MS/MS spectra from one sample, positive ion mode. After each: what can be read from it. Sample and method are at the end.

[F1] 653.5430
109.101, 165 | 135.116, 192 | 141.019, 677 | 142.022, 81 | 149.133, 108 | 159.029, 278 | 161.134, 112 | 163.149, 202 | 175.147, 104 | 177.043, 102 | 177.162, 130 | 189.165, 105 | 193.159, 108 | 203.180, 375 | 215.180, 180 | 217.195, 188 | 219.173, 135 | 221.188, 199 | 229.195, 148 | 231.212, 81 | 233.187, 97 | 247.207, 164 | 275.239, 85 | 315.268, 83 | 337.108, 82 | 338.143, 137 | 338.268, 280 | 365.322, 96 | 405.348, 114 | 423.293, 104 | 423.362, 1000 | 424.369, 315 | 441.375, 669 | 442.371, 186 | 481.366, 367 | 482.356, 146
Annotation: Small ions: 163.149 C12H19+, 159.029 C6H7O5+, 149.133 C11H17+, 141.019 C6H5O4+. Retention 6.2 min.

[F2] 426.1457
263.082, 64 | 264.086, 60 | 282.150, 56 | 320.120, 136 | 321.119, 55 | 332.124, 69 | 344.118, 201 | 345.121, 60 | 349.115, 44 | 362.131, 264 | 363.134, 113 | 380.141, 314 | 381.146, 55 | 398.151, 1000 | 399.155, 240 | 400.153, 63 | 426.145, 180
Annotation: Precursor loses CO to 398.151, CH2O2 to 380.141. Retention 6.1 min.

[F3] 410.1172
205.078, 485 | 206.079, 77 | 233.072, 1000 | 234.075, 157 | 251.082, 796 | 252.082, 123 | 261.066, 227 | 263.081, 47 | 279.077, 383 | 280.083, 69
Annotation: Best ion formula, uncertain: C21H20N3O4S+. Retention 6.1 min.

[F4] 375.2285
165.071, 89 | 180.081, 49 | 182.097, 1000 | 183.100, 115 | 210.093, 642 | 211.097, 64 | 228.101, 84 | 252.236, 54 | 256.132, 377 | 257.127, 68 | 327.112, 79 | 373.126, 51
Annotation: Best ion formula, uncertain: C21H31N2O4+. Retention 6.6 min.

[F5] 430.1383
137.048, 77 | 263.087, 86 | 287.078, 127 "C13H14NNaO5+•" | 330.098, 53 | 331.070, 1000 "C17H12N2NaO4+ (C5H9NO lost)" | 332.072, 318 | 384.135, 50 | 430.139, 559 "precursor"
Annotation: C22H21N3NaO5+; most likely C22H21N3O5 as [M+Na]+. No structure assigned. This ion alone may not settle the call. Retention 5.6 min.

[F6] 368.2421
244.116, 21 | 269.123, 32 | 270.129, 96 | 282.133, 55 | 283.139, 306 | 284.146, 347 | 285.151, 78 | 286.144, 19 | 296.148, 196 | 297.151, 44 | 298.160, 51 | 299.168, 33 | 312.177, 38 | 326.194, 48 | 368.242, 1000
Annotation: Best ion formula, uncertain: C24H34NS+. Retention 6.7 min.

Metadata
Source given for the study: food metagenome
Acquired on: maXis
Sample: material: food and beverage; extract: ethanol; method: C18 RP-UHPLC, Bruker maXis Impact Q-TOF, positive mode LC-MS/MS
Data set: Global Foodomics dataset 3500
